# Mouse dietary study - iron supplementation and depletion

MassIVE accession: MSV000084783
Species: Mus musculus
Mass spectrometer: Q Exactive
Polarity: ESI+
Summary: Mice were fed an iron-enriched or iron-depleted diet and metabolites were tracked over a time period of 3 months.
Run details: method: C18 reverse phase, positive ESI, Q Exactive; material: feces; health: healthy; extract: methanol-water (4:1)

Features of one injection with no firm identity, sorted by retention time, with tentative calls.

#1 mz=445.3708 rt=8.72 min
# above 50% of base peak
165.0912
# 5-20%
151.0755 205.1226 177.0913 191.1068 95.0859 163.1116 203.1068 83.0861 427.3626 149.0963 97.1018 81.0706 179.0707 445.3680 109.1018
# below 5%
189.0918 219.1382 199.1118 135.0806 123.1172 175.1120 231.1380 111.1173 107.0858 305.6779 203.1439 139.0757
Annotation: Candidate ion formulas, none certain: C26H53O3S+, score 0.60. The first would be C26H52O3S as [M+H]+. Assuming C26H53O3S+: peaks explained: 427.3626 C26H51O2S+, 163.1116 C11H15O+, 149.0963 C10H13O+, 109.1018 C8H13+, 97.1018 C7H13+, 95.0859 C7H11+, 83.0861 C6H11+, 81.0706 C6H9+.

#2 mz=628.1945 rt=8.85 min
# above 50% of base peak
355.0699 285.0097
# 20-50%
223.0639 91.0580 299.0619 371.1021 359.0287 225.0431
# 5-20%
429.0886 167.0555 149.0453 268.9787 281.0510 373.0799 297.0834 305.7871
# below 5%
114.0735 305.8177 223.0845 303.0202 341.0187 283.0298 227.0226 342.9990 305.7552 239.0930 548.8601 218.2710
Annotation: Likely siloxane background ion.

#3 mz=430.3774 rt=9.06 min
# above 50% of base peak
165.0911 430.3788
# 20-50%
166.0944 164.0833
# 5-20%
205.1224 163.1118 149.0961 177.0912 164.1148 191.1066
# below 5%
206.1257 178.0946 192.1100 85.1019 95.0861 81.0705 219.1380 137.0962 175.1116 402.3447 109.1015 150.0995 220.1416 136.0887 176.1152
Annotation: C29H49O2+; most likely C29H48O2 as [M+H]+. No structure assigned. Likely class: Steroids and steroid derivatives. The selected precursor is its M+1 isotope peak.

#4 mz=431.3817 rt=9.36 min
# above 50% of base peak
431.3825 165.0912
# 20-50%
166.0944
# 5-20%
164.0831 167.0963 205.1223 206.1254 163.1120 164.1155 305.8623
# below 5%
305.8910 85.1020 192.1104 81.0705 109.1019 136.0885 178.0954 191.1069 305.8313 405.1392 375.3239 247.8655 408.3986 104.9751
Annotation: Not annotated.

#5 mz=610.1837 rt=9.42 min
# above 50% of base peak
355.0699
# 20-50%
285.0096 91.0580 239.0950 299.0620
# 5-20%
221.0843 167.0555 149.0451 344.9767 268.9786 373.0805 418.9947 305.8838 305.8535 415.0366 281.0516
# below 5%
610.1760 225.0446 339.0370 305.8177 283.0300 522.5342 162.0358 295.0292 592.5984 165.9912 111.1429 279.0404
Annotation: Likely siloxane background ion.

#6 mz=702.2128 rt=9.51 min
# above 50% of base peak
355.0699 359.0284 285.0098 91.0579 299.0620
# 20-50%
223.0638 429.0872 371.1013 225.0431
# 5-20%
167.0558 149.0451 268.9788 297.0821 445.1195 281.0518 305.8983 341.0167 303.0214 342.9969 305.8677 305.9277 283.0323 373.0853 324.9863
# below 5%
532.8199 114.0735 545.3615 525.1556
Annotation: Likely siloxane background ion.

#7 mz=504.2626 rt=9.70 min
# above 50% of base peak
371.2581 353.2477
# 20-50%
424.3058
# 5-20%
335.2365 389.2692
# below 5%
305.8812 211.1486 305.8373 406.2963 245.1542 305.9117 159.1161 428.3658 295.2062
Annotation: Ion formula probably C24H42NO8S+.

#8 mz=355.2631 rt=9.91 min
# above 50% of base peak
355.2632 [C24H35O2+ (precursor)]
# 5-20%
305.8162 305.8540 145.1014 [C11H13+] 159.1168 [C12H15+] 241.1947 213.1646 [C16H21+] 227.1797 [C17H23+] 119.0857 [C9H11+] 305.8827 109.1014 [C8H13+] 105.0704 [C8H9+] 161.1330 [C12H17+]
# below 5%
95.0861 [C7H11+] 199.1498 245.1539 [C16H21O2+] 135.1168 [C10H15+] 133.1015 [C10H13+] 209.1337 [C16H17+] 305.7586 183.1173 [C14H15+] 247.1678 121.1016 [C9H13+]
Annotation: C24H35O2+; most likely C24H38O4 as [M+H-2H2O]+. No structure assigned. Likely class: Steroids and steroid derivatives.
Possible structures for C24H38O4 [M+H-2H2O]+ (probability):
19% Apocholic acid, CC(CCC(=O)O)C1CCC2=C3CCC4CC(O)CCC4(C)C3CC(O)C21C
12% 7alpha,12alpha-Dihydroxy-5beta-chol-2-en-24-oic Acid, CC(CCC(=O)O)C1CCC2C3C(O)CC4CC=CCC4(C)C3CC(O)C12C
69% other

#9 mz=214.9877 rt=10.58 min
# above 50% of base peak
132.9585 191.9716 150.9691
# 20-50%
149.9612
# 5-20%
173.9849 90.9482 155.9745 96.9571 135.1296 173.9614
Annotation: Likely inorganic or metal-containing ion.

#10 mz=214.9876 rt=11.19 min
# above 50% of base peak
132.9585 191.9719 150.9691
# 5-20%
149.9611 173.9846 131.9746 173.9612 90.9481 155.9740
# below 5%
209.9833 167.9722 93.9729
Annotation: Likely inorganic or metal-containing ion.

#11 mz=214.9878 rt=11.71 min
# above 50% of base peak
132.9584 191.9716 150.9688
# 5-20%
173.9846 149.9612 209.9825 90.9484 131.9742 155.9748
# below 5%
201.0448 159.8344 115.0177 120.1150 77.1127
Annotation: Likely inorganic or metal-containing ion.
